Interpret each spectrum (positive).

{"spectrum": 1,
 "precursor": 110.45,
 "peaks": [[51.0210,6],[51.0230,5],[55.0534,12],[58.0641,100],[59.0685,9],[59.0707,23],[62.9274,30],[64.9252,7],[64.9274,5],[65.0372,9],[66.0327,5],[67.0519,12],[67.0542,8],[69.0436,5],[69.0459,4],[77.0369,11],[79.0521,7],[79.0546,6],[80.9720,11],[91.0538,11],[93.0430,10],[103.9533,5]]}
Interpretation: No formula scored well. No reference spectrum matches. RT = 17.2 min

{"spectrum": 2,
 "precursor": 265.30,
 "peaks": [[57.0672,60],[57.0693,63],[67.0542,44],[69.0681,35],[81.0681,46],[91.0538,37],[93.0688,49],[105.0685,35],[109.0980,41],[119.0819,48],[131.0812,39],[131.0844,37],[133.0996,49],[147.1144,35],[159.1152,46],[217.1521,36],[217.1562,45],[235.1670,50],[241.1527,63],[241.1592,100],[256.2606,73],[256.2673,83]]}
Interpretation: No formula scored well. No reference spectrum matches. RT = 17.1 min

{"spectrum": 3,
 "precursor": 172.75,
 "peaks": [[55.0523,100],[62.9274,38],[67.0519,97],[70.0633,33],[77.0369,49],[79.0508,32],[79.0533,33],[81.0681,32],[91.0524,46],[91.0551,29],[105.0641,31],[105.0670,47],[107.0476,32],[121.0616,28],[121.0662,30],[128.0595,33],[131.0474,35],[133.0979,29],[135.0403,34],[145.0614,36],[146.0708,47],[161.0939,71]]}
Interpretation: No formula scored well. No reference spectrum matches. RT = 17.2 min

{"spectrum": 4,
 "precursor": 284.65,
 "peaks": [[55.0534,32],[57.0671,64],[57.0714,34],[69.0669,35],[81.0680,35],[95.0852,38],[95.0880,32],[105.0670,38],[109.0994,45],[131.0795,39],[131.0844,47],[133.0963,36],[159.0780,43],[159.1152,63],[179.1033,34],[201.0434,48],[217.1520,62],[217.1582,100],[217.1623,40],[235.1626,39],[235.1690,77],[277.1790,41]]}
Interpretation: No formula scored well. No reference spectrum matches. RT = 17.2 min

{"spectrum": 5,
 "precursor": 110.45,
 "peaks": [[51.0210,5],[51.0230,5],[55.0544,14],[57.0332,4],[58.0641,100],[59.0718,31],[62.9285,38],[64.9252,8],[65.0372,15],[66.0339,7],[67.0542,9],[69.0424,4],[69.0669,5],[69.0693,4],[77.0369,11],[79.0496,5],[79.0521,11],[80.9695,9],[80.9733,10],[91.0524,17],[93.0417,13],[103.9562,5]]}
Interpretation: No formula scored well. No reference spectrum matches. RT = 17.1 min

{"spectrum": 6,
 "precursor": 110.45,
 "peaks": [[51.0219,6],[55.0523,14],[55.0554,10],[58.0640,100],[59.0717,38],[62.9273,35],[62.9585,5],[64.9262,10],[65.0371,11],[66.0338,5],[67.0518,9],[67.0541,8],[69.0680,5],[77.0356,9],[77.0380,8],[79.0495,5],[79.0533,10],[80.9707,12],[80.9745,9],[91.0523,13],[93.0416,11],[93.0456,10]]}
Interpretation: No formula scored well. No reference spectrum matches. RT = 17.1 min

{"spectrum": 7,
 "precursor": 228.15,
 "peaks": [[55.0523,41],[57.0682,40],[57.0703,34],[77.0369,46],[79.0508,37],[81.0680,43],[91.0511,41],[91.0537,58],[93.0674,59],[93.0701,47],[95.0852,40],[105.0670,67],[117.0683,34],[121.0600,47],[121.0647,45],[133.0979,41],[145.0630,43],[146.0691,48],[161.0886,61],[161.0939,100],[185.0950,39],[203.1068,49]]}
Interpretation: Small ions: 95.0852 C7H11+, 93.0701 C7H9+, 57.0703 C4H9+. No formula scored well. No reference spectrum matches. RT = 17.2 min

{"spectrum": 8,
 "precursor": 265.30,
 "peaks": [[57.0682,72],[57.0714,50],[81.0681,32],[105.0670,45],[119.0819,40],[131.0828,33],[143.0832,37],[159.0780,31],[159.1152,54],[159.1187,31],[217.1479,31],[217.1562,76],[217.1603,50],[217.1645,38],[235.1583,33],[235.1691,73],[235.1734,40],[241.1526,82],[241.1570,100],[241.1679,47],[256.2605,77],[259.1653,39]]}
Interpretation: No formula scored well. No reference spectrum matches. RT = 17.2 min

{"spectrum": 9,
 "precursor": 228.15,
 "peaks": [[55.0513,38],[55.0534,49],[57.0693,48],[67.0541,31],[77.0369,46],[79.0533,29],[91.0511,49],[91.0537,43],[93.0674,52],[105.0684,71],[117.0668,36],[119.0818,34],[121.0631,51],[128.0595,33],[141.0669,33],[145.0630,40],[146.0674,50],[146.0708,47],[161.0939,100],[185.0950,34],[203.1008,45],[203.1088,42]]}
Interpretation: Small ions: 67.0541 C5H7+. No formula scored well. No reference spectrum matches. RT = 17.2 min

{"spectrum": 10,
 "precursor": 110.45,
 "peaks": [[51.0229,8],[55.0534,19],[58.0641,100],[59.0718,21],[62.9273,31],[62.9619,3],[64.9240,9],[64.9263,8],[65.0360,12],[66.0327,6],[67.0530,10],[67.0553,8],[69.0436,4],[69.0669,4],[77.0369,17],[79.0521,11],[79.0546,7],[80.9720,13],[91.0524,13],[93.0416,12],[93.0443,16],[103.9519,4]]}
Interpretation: No formula scored well. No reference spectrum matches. RT = 17.2 min

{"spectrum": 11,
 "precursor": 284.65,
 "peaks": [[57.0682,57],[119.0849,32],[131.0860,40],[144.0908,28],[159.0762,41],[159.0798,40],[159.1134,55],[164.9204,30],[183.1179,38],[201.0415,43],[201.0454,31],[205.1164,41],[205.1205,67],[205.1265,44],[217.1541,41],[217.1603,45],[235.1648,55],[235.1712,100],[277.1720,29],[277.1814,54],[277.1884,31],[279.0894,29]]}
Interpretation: No formula scored well. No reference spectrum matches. RT = 17.2 min

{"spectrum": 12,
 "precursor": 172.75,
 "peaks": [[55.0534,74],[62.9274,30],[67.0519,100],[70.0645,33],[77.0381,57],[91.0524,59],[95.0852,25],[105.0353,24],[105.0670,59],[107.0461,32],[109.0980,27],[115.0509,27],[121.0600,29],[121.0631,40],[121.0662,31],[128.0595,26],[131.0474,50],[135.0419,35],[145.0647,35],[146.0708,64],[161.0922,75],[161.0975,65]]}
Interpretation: No formula scored well. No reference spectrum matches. RT = 17.2 min

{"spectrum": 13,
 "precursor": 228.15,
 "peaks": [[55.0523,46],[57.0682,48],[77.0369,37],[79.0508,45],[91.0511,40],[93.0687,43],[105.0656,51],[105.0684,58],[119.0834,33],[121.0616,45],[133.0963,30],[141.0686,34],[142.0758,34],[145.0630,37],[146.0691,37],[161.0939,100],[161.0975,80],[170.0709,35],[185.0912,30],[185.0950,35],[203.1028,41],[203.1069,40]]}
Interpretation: Small ions: 170.0709 C10H8N3+. No formula scored well. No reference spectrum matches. RT = 17.2 min

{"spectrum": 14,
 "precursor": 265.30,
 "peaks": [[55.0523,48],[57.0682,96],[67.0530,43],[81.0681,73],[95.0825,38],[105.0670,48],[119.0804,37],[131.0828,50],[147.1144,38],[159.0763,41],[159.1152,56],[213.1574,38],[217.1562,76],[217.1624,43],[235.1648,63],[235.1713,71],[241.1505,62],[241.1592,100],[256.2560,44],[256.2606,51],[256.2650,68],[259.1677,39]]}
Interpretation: No formula scored well. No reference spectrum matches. RT = 17.2 min

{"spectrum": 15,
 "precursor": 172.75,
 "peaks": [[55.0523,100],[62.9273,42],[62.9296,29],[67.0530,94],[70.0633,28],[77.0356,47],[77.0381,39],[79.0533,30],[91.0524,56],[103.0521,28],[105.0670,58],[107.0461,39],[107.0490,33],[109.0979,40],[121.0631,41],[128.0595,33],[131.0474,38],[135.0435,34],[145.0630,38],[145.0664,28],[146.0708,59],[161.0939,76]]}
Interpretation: No formula scored well. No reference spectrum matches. RT = 17.2 min

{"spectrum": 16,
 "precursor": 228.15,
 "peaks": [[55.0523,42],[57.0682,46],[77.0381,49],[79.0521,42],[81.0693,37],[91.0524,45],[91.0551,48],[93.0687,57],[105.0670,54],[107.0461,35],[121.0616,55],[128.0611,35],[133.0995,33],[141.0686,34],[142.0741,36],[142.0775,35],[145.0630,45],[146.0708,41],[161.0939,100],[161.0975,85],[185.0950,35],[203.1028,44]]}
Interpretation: No formula scored well. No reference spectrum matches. RT = 17.2 min

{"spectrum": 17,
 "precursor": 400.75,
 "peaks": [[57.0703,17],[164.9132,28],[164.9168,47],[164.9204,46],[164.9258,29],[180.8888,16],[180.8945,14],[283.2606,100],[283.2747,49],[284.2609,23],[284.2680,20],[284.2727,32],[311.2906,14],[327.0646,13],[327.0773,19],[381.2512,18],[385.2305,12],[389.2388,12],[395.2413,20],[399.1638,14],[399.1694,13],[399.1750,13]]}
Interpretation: Small ions: 57.0703 C4H9+. No formula scored well. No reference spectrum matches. RT = 17.2 min

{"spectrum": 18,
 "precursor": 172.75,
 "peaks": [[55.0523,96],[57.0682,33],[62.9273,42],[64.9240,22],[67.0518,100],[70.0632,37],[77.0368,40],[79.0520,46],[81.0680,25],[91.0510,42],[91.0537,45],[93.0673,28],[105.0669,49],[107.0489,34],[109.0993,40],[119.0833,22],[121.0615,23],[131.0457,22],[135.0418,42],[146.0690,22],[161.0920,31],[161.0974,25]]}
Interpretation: No formula scored well. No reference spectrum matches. RT = 17.1 min

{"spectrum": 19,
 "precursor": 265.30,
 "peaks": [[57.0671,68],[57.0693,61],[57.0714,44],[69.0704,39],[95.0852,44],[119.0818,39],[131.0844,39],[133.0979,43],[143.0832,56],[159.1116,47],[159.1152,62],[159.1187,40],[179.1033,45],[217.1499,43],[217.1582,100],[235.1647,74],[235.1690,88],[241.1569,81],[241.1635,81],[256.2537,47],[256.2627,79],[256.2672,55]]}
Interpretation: No formula scored well. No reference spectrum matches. RT = 17.2 min

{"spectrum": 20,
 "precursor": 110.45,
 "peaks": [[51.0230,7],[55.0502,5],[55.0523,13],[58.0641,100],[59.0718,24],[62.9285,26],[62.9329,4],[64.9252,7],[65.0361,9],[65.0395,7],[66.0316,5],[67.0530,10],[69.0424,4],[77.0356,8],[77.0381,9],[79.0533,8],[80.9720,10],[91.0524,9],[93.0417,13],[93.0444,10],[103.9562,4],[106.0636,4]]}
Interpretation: No formula scored well. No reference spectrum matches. RT = 17.2 min

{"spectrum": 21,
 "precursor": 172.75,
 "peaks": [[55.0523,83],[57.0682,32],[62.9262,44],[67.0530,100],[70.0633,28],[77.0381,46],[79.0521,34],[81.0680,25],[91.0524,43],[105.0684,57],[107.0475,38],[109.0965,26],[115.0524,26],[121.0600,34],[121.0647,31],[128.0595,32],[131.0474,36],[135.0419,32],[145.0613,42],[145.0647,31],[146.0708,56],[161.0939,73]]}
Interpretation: No formula scored well. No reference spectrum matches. RT = 17.2 min

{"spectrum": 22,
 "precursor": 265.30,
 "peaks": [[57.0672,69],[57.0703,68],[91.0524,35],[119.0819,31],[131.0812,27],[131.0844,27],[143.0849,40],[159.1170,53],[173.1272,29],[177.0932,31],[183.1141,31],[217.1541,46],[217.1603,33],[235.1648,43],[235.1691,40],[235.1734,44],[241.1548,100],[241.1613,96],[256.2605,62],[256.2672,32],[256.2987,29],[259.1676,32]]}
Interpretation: Small ions: 57.0703 C4H9+. No formula scored well. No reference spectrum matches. RT = 17.2 min

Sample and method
Organism listed for the study: Water
Study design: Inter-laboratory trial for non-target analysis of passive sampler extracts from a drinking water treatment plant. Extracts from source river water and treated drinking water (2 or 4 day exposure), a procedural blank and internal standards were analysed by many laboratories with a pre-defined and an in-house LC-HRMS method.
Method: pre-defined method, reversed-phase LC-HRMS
Material: drinking water passive sampler extract
MassIVE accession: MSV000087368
